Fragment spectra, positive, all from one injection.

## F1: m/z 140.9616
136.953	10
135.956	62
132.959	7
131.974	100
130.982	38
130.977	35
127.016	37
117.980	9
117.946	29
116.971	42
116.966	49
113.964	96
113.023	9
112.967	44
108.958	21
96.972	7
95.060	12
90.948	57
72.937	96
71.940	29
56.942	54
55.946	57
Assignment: Likely inorganic or metal-containing ion. Confidence 0.80. tR 3.8 min. Collision energy 40.

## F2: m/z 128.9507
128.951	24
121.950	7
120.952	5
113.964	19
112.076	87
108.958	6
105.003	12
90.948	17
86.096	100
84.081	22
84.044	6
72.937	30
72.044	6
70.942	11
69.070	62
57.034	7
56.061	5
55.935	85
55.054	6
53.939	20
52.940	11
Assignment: Reads as iron adduct ion (FeC2H3NO2+). Confidence 0.97. tR 3.8 min. Collision energy 40.

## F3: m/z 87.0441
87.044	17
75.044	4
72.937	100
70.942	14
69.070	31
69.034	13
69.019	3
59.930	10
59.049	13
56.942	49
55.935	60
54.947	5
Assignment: C4H7O2+; most likely C4H6O2 as [M+H]+. No structure assigned. Much of the strong signal is not assigned to this ion. The spectrum may be mixed. tR 3.9 min. Collision energy 40.

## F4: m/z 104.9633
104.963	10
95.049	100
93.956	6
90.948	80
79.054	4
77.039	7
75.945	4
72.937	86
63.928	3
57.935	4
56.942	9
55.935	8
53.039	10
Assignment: Likely inorganic or metal-containing ion. Confidence 0.80. tR 3.9 min. Collision energy 40.

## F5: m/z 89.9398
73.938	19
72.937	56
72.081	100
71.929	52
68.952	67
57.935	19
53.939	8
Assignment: Likely inorganic or metal-containing ion. Confidence 0.80. tR 3.9 min. Collision energy 40.

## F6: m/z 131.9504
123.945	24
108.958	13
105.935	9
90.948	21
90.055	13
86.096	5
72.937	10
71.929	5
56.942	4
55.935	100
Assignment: Likely inorganic or metal-containing ion. Confidence 0.80. The spectrum may be mixed. tR 3.9 min. Collision energy 40.

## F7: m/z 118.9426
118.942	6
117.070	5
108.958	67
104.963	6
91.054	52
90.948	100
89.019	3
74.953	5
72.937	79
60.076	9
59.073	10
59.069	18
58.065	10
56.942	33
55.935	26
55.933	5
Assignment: Likely inorganic or metal-containing ion. Confidence 0.80. The spectrum may be mixed. tR 4.0 min. Collision energy 40.

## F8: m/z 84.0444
84.044	100	precursor
71.952	4
69.057	5
57.935	2
56.965	16
56.050	31	C3H6N+ (CO lost)
55.935	3
Assignment: C4H6NO+; most likely C4H5NO as [M+H]+. No structure assigned. Confidence 0.86. tR 4.0 min. Collision energy 40.

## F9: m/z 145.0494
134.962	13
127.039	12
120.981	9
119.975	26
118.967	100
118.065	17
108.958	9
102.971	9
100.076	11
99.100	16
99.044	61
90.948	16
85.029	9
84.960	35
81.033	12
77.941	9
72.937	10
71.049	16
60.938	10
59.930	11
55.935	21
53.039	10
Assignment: The ion is C6H9O4+. Much of the strong signal is not assigned to this ion. tR 4.0 min. Collision energy 40.

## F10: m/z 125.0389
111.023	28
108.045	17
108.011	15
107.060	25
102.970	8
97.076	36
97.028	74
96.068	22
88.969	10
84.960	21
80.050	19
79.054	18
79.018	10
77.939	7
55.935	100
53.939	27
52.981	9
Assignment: Precursor loses NH3 to 108.011. tR 4.1 min. Collision energy 40.

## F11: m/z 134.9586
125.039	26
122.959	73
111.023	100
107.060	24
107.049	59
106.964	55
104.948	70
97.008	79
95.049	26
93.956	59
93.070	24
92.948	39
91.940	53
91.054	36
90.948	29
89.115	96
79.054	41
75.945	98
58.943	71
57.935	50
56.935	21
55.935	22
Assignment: Reads as nickel adduct ion (NiC2H5O3+). Confidence 0.89. tR 4.1 min. Collision energy 40.

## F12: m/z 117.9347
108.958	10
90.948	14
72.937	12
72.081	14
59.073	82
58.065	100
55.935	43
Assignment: Reads as iron adduct ion (FeCH2O3+). Confidence 0.97. The spectrum may be mixed. tR 4.1 min. Collision energy 40.

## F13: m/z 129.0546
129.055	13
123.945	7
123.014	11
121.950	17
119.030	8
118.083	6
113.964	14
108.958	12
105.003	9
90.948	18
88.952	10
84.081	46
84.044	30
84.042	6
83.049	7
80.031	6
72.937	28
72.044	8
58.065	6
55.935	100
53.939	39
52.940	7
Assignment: No confident match or formula. The spectrum may be mixed. tR 4.1 min. Collision energy 40.

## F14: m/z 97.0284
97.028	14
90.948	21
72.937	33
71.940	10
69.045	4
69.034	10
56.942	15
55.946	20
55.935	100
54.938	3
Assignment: Ion formula probably C5H5O2+. This spectrum alone may not be enough to confirm it. Much of the strong signal is not assigned to this ion. tR 4.1 min. Collision energy 40.

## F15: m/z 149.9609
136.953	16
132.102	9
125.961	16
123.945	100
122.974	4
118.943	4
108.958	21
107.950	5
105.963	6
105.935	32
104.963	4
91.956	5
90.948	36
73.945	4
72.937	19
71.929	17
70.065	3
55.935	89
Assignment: Likely inorganic or metal-containing ion. Confidence 0.80. tR 4.1 min. Collision energy 40.

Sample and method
Organism: Homo sapiens
MS platform: Thermo Q Exactive HF-X Orbitrap
Sample metadata: treatment: beta-glucan; material: monocytes (cultured cells); method: reversed phase C18, positive mode; sample source: Cultured cells; chromatography: Reversed phase; ACQUITY UPLC BEH C18 (100 x 2.1mm,1.7um)
Title: Lactate activates trained immunity by fueling the tricarboxylic acid cycle and regulating histone lactylation
Repository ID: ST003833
